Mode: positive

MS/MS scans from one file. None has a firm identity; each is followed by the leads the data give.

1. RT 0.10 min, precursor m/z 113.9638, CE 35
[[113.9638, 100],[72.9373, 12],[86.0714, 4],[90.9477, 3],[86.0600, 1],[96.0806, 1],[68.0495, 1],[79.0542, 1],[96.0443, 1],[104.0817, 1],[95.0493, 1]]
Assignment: Likely inorganic or metal-containing ion. Confidence 0.80.

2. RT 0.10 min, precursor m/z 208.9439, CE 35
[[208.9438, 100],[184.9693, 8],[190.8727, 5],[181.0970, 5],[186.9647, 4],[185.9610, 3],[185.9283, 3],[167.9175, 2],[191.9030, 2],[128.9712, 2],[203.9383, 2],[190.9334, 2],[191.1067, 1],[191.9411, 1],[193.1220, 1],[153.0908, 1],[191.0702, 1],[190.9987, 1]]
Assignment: Likely inorganic or metal-containing ion. Confidence 0.80.

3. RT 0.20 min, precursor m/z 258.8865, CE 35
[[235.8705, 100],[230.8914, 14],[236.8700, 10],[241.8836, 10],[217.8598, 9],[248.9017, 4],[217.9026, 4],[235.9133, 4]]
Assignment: Likely inorganic or metal-containing ion. Confidence 0.80.

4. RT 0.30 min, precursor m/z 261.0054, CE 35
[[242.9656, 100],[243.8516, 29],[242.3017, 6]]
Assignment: Likely inorganic or metal-containing ion. Confidence 0.65.

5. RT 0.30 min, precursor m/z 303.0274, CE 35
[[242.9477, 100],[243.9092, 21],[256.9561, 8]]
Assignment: Likely inorganic or metal-containing ion. Confidence 0.65.

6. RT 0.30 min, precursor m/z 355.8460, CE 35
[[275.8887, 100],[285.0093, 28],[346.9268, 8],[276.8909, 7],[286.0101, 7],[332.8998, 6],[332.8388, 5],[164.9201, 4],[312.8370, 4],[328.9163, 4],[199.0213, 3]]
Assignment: Likely inorganic or metal-containing ion. Confidence 0.80.

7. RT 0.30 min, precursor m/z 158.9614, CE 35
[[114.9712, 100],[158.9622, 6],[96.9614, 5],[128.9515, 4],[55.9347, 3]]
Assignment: Likely inorganic or metal-containing ion. Confidence 0.65.

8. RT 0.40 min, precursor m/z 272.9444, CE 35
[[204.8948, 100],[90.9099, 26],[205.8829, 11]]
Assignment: Likely inorganic or metal-containing ion. Confidence 0.65.

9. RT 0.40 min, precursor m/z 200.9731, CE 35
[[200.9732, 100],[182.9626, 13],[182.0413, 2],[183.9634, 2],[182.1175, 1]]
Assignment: Likely inorganic or metal-containing ion. Confidence 0.65.

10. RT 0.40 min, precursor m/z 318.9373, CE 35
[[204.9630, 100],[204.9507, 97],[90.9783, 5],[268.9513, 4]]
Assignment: Likely inorganic or metal-containing ion. Confidence 0.80.

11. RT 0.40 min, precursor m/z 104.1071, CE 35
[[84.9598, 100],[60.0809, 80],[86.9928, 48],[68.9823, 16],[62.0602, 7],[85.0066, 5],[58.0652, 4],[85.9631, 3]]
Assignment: Ion formula C5H14NO+; adduct and structure open. Much of the strong signal is not assigned to this ion.

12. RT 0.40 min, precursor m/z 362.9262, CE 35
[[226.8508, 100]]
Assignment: Likely inorganic or metal-containing ion. This scan alone may not settle the call. Confidence 0.78.

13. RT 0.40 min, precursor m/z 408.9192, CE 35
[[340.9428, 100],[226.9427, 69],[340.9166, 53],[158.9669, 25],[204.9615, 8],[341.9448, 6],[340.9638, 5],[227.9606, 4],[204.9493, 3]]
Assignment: Likely inorganic or metal-containing ion. Confidence 0.65.

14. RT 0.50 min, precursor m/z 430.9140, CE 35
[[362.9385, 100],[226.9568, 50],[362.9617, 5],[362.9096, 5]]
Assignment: Likely inorganic or metal-containing ion. Confidence 0.80.

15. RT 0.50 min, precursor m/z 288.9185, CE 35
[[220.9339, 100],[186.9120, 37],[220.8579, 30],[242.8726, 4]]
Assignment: Likely inorganic or metal-containing ion. Confidence 0.65.

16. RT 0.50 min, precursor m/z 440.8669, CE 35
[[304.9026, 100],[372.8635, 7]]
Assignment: Likely inorganic or metal-containing ion. Confidence 0.65.

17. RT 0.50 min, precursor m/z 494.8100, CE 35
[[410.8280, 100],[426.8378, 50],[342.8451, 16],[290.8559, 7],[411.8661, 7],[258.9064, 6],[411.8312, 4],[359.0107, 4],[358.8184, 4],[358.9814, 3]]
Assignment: Likely inorganic or metal-containing ion. Confidence 0.65.

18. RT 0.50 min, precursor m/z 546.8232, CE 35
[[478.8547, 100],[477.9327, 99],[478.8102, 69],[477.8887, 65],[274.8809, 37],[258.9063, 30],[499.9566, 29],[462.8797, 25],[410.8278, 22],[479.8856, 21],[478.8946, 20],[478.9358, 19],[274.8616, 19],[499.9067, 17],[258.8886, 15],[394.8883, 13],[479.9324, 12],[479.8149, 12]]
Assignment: Likely inorganic or metal-containing ion. Confidence 0.65.

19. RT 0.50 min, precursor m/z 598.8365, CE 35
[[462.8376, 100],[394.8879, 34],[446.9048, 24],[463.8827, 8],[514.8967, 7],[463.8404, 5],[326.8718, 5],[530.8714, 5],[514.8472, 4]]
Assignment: Likely inorganic or metal-containing ion. Confidence 0.65.

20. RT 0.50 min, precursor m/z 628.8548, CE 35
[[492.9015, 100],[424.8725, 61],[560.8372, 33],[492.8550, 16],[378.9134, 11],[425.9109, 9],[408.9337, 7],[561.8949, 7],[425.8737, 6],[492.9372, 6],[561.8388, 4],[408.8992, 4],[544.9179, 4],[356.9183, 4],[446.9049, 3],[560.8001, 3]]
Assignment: Likely inorganic or metal-containing ion. Confidence 0.65.

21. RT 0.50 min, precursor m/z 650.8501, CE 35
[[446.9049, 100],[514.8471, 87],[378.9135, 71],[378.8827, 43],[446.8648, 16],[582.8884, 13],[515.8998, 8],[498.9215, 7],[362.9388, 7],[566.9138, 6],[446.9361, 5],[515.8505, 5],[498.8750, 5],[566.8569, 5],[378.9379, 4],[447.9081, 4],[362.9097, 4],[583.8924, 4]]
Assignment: Likely inorganic or metal-containing ion. Confidence 0.80.

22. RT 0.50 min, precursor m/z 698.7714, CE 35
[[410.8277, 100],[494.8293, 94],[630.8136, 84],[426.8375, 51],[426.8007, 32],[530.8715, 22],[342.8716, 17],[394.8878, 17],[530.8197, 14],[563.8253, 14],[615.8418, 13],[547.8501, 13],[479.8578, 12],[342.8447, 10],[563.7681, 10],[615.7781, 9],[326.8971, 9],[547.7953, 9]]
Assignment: Likely inorganic or metal-containing ion. Confidence 0.65.

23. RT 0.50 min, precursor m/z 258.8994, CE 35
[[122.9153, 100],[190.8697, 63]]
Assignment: Likely inorganic or metal-containing ion. Confidence 0.65.

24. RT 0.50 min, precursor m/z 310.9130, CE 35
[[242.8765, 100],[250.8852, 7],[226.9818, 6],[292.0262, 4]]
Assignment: Likely inorganic or metal-containing ion. Confidence 0.65.

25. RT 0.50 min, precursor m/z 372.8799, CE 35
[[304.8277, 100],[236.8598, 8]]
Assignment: Likely inorganic or metal-containing ion. Confidence 0.65.
